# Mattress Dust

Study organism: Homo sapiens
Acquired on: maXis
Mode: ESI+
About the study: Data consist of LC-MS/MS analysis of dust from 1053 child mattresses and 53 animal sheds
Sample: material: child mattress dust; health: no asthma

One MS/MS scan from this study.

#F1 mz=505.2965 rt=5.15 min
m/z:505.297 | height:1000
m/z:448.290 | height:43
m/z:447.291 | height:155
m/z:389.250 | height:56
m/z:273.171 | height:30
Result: Ion formula probably C23H46NaO10+. Another ion of the same compound would help confirm this. Confidence 0.73.
Peak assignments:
  505.297 = C23H46NaO10+ (precursor)
  273.171 = C14H25O5+
